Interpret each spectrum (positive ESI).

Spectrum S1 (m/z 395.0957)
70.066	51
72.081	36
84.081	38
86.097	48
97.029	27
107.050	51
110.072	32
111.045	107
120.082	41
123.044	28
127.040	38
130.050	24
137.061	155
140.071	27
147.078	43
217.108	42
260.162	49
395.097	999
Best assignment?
Fragments with one fitting formula: 147.078 C5H11N2O3+, 137.061 C8H9O2+, 127.040 C6H7O3+, 123.044 C7H7O2+, 120.082 C8H10N+, 111.045 C6H7O2+, 110.072 C5H8N3+, 107.050 C7H7O+, 97.029 C5H5O2+, 86.097 C5H12N+, 84.081 C5H10N+, 72.081 C4H10N+. Retention 4.5 min.

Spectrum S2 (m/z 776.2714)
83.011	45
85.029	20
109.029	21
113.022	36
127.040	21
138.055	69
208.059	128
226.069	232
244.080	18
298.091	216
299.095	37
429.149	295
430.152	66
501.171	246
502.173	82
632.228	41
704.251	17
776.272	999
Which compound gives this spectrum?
Ion formula probably C30H47N3NaO19+. Estimated probability 0.54. Retention 4.5 min.
Annotated peaks: 83.011 = C2H4NaO2+; 85.029 = C4H5O2+; 109.029 = C6H5O2+; 113.022 = C3H6NaO3+; 127.040 = C6H7O3+; 138.055 = C7H8NO2+; 208.059 = C8H11NNaO4+; 298.091 = C11H17NNaO7+; 429.149 = C16H26N2NaO10+; 501.171 = C19H30N2NaO12+; 704.251 = C27H43N3NaO17+ loss of C3H4O2; 776.272 = C30H47N3NaO19+ precursor
Candidates for C30H47N3O19 [M+Na]+, with the chance of each: CC(=O)NC1C(OC2C3COC(O3)C(NC(C)=O)C2OC(C)C(=O)O)OC(CO)C(OC2OC(CO)C(O)C(OC(C)C(=O)O)C2NC(C)=O)C1O (in silico), p=15%; other, p=85%

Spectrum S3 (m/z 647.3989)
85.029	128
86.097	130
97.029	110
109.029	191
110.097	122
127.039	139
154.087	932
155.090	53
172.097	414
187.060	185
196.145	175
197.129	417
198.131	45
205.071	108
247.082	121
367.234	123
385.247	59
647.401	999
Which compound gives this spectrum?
Fragments with one fitting formula: 172.097 C8H14NO3+, 154.087 C8H12NO2+, 127.039 C6H7O3+, 110.097 C7H12N+, 109.029 C6H5O2+, 97.029 C5H5O2+, 86.097 C5H12N+, 85.029 C4H5O2+. Retention 4.5 min.

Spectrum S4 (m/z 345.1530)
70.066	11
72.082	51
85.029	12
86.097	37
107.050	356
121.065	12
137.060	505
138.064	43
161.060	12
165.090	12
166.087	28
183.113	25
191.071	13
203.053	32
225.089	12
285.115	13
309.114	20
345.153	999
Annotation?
Ion C14H26NaO8+, likely [M+Na]+ of C14H26O8; structure open. Estimated probability 0.80. Retention 4.5 min.
Annotated peaks: 107.050 = C7H7O+; 137.060 = C8H9O2+; 203.053 = C6H12NaO6+ loss of C8H14O2; 345.153 = C14H26NaO8+ precursor

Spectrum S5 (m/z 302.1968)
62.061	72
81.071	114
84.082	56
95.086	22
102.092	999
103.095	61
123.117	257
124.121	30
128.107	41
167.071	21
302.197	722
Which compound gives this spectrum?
[M+H]+ of C15H27NO5; best candidate, uncertain: CC1(C)CC(OC(=O)CCC(=O)O)CC(C)(C)N1CCO. Estimated probability 0.53. Retention 4.5 min.
Annotated peaks: 62.061 = C2H8NO+; 81.071 = C6H9+; 84.082 = C5H10N+; 102.092 = C5H12NO+; 123.117 = C9H15+ loss of C6H13NO5; 128.107 = C7H14NO+ loss of C8H14O4; 302.197 = C15H28NO5+ precursor
Candidates for C15H27NO5 [M+H]+, with the chance of each: CC1(C)CC(OC(=O)CCC(=O)O)CC(C)(C)N1CCO, p=53%; CC1(C)CC(O)CC(C)(C)N1CCOC(=O)CCC(=O)O, p=5%; CCON1C(C)(C)CC(OC(=O)CCC(=O)O)CC1(C)C, p=4%; CC(O)N1C(C)(C)CC(OC(=O)CCC(=O)O)CC1(C)C, p=3%; other, p=35%

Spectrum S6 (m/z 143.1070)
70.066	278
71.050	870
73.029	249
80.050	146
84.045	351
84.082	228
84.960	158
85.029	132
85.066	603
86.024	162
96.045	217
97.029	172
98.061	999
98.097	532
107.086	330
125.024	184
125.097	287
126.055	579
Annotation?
Losses from the precursor: H2O to 125.097, 2 H2O to 107.086. Fragments with one fitting formula: 125.097 C8H13O+, 98.097 C6H12N+, 98.061 C5H8NO+, 85.066 C5H9O+, 85.029 C4H5O2+, 84.082 C5H10N+, 84.045 C4H6NO+, 73.029 C3H5O2+, 71.050 C4H7O+, 70.066 C4H8N+. Retention 4.5 min.

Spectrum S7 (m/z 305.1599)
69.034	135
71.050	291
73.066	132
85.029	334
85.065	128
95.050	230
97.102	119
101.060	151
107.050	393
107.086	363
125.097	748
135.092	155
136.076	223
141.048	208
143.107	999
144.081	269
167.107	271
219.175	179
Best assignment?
Losses from the precursor: C6H10O5 to 143.107, C6H12O6 to 125.097. Fragments with one fitting formula: 144.081 C10H10N+, 143.107 C8H15O2+, 136.076 C8H10NO+, 135.092 C8H11N2+, 125.097 C8H13O+, 107.086 C8H11+, 101.060 C5H9O2+, 97.102 C7H13+, 95.050 C6H7O+, 85.065 C5H9O+, 85.029 C4H5O2+, 73.066 C4H9O+. Retention 4.5 min.

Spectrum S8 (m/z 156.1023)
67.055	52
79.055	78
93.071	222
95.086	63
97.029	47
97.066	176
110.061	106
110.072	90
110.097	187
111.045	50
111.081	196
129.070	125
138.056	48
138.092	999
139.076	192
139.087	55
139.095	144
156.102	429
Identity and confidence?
The ion is C8H14NO2+. A better scan would help confirm this. Estimated probability 0.98. Retention 4.5 min.
Annotated peaks: 67.055 = C5H7+ loss of C3H7NO2; 79.055 = C6H7+ loss of C2H7NO2; 93.071 = C7H9+ loss of CH5NO2; 95.086 = C7H11+ loss of CH3NO2; 97.029 = C5H5O2+ loss of C3H9N; 97.066 = C6H9O+ loss of C2H5NO; 110.061 = C6H8NO+ loss of C2H6O; 110.097 = C7H12N+ loss of CH2O2; 111.045 = C6H7O2+ loss of C2H7N; 111.081 = C7H11O+ loss of CH3NO; 138.092 = C8H12NO+ loss of H2O; 139.076 = C8H11O2+ loss of NH3; 156.102 = C8H14NO2+ precursor

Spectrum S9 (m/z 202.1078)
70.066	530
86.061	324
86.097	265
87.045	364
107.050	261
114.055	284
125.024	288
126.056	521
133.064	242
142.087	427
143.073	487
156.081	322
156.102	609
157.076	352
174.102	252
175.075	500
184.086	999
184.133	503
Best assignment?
Ion formula probably C9H16NO4+. Estimated probability 0.88. Retention 4.5 min.
Annotated peaks: 70.066 = C4H8N+ loss of C5H8O4; 86.061 = C4H8NO+ loss of C5H8O3; 86.097 = C5H12N+ loss of C4H4O4; 87.045 = C4H7O2+ loss of C5H9NO2; 107.050 = C7H7O+ loss of C2H9NO3; 114.055 = C5H8NO2+ loss of C4H8O2; 125.024 = C6H5O3+ loss of C3H11NO; 126.056 = C6H8NO2+ loss of C3H8O2; 142.087 = C7H12NO2+ loss of C2H4O2; 156.102 = C8H14NO2+ loss of CH2O2

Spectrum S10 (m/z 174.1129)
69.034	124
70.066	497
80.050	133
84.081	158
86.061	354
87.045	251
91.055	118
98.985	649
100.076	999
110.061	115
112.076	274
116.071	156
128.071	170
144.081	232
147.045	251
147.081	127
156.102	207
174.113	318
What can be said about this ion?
Ion C8H16NO3+, likely [M+H]+ of C8H15NO3; structure open. Estimated probability 0.83. Retention 4.5 min.
Annotated peaks: 69.034 = C4H5O+ loss of C4H11NO2; 70.066 = C4H8N+ loss of C4H8O3; 80.050 = C5H6N+ loss of C3H10O3; 84.081 = C5H10N+ loss of C3H6O3; 86.061 = C4H8NO+ loss of C4H8O2; 87.045 = C4H7O2+ loss of C4H9NO; 91.055 = C7H7+ loss of CH9NO3; 100.076 = C5H10NO+ loss of C3H6O2; 110.061 = C6H8NO+ loss of C2H8O2; 112.076 = C6H10NO+ loss of C2H6O2; 116.071 = C5H10NO2+ loss of C3H6O; 128.071 = C6H10NO2+ loss of C2H6O; 156.102 = C8H14NO2+ loss of H2O; 174.113 = C8H16NO3+ precursor

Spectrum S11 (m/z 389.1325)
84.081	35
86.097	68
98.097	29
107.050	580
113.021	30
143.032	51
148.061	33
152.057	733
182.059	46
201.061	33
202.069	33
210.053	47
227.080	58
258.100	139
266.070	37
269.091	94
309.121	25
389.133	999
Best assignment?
Ion formula probably C17H22N2NaO7+. This ion alone may not settle the call. Estimated probability 0.62. Retention 4.5 min.
Annotated peaks: 84.081 = C5H10N+; 86.097 = C5H12N+; 107.050 = C7H7O+; 113.021 = C3H6NaO3+; 143.032 = C4H8NaO4+; 148.061 = C5H10NO4+; 182.059 = C10H9NNaO+; 202.069 = C6H13NNaO5+ loss of C11H9NO2; 210.053 = C11H9NNaO2+ loss of C6H13NO5; 227.080 = C11H12N2NaO2+ loss of C6H10O5; 258.100 = C12H15N2NaO3+•; 269.091 = C13H14N2NaO3+ loss of C4H8O4; 389.133 = C17H22N2NaO7+ precursor

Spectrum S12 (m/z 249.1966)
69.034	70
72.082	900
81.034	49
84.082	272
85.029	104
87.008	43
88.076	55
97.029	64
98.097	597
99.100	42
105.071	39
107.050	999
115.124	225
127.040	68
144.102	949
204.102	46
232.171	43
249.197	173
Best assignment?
Ion C15H25N2O+, likely [M+H]+ of C15H24N2O; structure open. Estimated probability 0.73. Retention 4.5 min.
Annotated peaks: 69.034 = C4H5O+ loss of C11H20N2; 72.082 = C4H10N+ loss of C11H15NO; 81.034 = C5H5O+ loss of C10H20N2; 84.082 = C5H10N+ loss of C10H15NO; 88.076 = C4H10NO+ loss of C11H15N; 98.097 = C6H12N+ loss of C9H13NO; 107.050 = C7H7O+ loss of C8H18N2; 115.124 = C6H15N2+ loss of C9H10O; 232.171 = C15H22NO+ loss of NH3; 249.197 = C15H25N2O+ precursor

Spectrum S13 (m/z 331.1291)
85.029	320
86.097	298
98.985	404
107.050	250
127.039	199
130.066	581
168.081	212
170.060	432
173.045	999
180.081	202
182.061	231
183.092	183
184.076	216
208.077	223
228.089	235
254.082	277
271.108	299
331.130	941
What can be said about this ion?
Candidate ion formulas, none certain: C17H19N2O5+ 0.89. Top candidate: [M+H]+ of C17H18N2O5. Assuming C17H19N2O5+: peaks explained: 271.108 C15H15N2O3+, 254.082 C15H12NO3+, 208.077 C14H10NO+, 184.076 C12H10NO+, 183.092 C12H11N2+, 182.061 C12H8NO+, 180.081 C13H10N+, 173.045 C7H9O5+, 170.060 C11H8NO+, 168.081 C12H10N+, 130.066 C9H8N+, 127.039 C6H7O3+, 107.050 C7H7O+, 86.097 C5H12N+, 85.029 C4H5O2+. Losses from the precursor: C2H4O2 to 271.108. Retention 4.5 min.

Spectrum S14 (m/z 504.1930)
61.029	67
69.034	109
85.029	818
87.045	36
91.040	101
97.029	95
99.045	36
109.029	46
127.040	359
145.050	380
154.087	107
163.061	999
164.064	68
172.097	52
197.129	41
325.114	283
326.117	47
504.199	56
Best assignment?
Ion formula probably C18H34NO15+. Estimated probability 0.79. Retention 4.6 min.
Annotated peaks: 61.029 = C2H5O2+; 69.034 = C4H5O+; 85.029 = C4H5O2+; 91.040 = C3H7O3+; 97.029 = C5H5O2+; 109.029 = C6H5O2+; 127.040 = C6H7O3+; 145.050 = C6H9O4+; 154.087 = C8H12NO2+; 163.061 = C6H11O5+; 172.097 = C8H14NO3+; 325.114 = C12H21O10+ loss of C6H13NO5; 504.199 = C18H34NO15+ precursor

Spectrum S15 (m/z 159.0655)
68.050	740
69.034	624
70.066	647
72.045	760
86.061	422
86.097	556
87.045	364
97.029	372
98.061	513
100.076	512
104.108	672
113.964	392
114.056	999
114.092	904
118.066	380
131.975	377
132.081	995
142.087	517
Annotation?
Fragments with one fitting formula: 114.056 C5H8NO2+, 98.061 C5H8NO+, 97.029 C5H5O2+, 87.045 C4H7O2+, 86.061 C4H8NO+. Retention 4.6 min.

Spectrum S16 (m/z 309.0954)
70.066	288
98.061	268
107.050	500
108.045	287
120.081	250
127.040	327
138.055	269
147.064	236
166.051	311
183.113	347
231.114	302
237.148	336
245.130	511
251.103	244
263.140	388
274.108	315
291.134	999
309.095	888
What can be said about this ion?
Fragments with one fitting formula: 138.055 C7H8NO2+, 127.040 C6H7O3+, 120.081 C8H10N+, 108.045 C6H6NO+, 107.050 C7H7O+, 98.061 C5H8NO+, 70.066 C4H8N+. Retention 4.6 min.

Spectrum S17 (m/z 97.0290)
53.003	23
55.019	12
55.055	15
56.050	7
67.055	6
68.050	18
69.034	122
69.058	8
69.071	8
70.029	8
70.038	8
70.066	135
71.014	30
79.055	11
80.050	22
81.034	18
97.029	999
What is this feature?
Losses from the precursor: CO to 69.034. Fragments with one fitting formula: 81.034 C5H5O+, 71.014 C3H3O2+, 69.034 C4H5O+. Retention 4.6 min.

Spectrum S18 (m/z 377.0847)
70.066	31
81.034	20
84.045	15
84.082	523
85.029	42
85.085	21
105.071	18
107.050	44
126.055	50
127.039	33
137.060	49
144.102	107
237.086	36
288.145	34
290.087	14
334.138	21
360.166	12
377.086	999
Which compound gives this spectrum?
Fragments with one fitting formula: 144.102 C7H14NO2+, 127.039 C6H7O3+, 126.055 C6H8NO2+, 107.050 C7H7O+, 85.029 C4H5O2+, 84.082 C5H10N+, 70.066 C4H8N+. Retention 4.6 min.

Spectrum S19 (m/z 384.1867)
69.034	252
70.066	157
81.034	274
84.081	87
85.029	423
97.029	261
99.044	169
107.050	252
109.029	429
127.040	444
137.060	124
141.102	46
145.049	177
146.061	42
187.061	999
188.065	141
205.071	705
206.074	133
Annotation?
Ion C15H30NO10+, likely [M+NH4]+ of C15H26O10; structure open. Estimated probability 0.88. Retention 4.6 min.
Annotated peaks: 69.034 = C4H5O+; 81.034 = C5H5O+; 85.029 = C4H5O2+; 97.029 = C5H5O2+; 99.044 = C5H7O2+; 107.050 = C7H7O+; 109.029 = C6H5O2+; 127.040 = C6H7O3+; 137.060 = C8H9O2+; 145.049 = C6H9O4+; 187.061 = C8H11O5+ loss of C7H19NO5; 205.071 = C8H13O6+ loss of C7H17NO4

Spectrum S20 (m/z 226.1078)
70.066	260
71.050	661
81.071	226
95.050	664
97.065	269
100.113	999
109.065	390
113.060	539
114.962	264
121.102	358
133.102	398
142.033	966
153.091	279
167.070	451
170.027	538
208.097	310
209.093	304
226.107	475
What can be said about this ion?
Ion C11H16NO4+, likely [M+H]+ of C11H15NO4; structure open. Estimated probability 0.83. Retention 4.6 min.
Annotated peaks: 70.066 = C4H8N+ loss of C7H8O4; 71.050 = C4H7O+ loss of C7H9NO3; 81.071 = C6H9+ loss of C5H7NO4; 95.050 = C6H7O+ loss of C5H9NO3; 97.065 = C6H9O+ loss of C5H7NO3; 109.065 = C7H9O+ loss of C4H7NO3; 113.060 = C6H9O2+ loss of C5H7NO2; 121.102 = C9H13+ loss of C2H3NO4; 133.102 = C10H13+ loss of CH3NO4; 153.091 = C9H13O2+ loss of C2H3NO2; 167.070 = C9H11O3+ loss of C2H5NO; 208.097 = C11H14NO3+ loss of H2O; 226.107 = C11H16NO4+ precursor

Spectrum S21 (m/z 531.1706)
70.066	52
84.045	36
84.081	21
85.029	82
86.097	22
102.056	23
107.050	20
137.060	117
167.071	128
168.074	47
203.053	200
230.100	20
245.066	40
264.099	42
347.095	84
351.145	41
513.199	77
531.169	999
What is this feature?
Fragments with one fitting formula: 137.060 C8H9O2+, 107.050 C7H7O+, 102.056 C4H8NO2+, 86.097 C5H12N+, 85.029 C4H5O2+, 84.081 C5H10N+, 84.045 C4H6NO+, 70.066 C4H8N+. Retention 4.6 min.

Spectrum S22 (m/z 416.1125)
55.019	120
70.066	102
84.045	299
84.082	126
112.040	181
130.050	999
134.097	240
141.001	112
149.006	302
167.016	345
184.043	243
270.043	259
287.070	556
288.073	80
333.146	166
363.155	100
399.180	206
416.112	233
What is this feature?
[M+H]+ of C16H21N3O8S; a weak lead is Glut-bsq conjugate, NC(CCC(=O)NC(CSc1cc(O)ccc1O)C(=O)NCC(=O)O)C(=O)O or something close to it. Estimated probability 0.51. Retention 4.6 min.
Annotated peaks: 55.019 = C3H3O+; 70.066 = C4H8N+; 84.045 = C4H6NO+; 84.082 = C5H10N+; 112.040 = C5H6NO2+; 130.050 = C5H8NO3+; 134.097 = C9H12N+; 141.001 = C6H5O2S+; 149.006 = C8H5OS+; 167.016 = C8H7O2S+; 184.043 = C8H10NO2S+; 287.070 = C11H15N2O5S+ loss of C5H7NO3; 416.112 = C16H22N3O8S+ precursor
Candidates for C16H21N3O8S [M+H]+, with the chance of each: Glut-bsq conjugate, NC(CCC(=O)NC(CSc1cc(O)ccc1O)C(=O)NCC(=O)O)C(=O)O, p=37%; NC(CCC(=O)NC(CSc1ccc(O)c(O)c1)C(=O)NCC(=O)O)C(=O)O (in silico), p=4%; other, p=59%

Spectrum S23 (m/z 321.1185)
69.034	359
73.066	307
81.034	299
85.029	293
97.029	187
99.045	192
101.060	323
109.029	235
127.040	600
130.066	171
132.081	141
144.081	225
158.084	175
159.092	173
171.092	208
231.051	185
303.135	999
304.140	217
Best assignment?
Fragments with one fitting formula: 159.092 C10H11N2+, 132.081 C9H10N+, 130.066 C9H8N+, 127.040 C6H7O3+, 109.029 C6H5O2+, 101.060 C5H9O2+, 99.045 C5H7O2+, 97.029 C5H5O2+, 85.029 C4H5O2+, 81.034 C5H5O+, 73.066 C4H9O+, 69.034 C4H5O+. Retention 4.6 min.

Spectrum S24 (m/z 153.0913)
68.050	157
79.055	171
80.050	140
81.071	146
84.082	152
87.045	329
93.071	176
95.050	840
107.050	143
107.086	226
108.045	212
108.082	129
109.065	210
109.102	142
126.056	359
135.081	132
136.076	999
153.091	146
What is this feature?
Losses from the precursor: CO2 to 109.102, CH2O2 to 107.086, C2H6O to 107.050, C2H4O2 to 93.071. Fragments with one fitting formula: 135.081 C9H11O+, 109.102 C8H13+, 109.065 C7H9O+, 108.082 C7H10N+, 108.045 C6H6NO+, 107.086 C8H11+, 107.050 C7H7O+, 95.050 C6H7O+, 93.071 C7H9+, 87.045 C4H7O2+, 84.082 C5H10N+, 81.071 C6H9+, 80.050 C5H6N+, 79.055 C6H7+. Retention 4.7 min.

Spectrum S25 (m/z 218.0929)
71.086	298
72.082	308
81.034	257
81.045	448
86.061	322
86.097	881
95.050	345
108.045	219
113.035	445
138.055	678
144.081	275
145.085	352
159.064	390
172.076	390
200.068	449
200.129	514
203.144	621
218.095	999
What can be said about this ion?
Fragments with one fitting formula: 144.081 C10H10N+, 138.055 C7H8NO2+, 113.035 C4H5N2O2+, 108.045 C6H6NO+, 95.050 C6H7O+, 86.097 C5H12N+, 86.061 C4H8NO+, 81.045 C4H5N2+, 81.034 C5H5O+, 71.086 C5H11+. Retention 4.7 min.

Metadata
Organism: Cyrtopodium glutiniferum
Acquired on: Q Exactive Plus
Preparation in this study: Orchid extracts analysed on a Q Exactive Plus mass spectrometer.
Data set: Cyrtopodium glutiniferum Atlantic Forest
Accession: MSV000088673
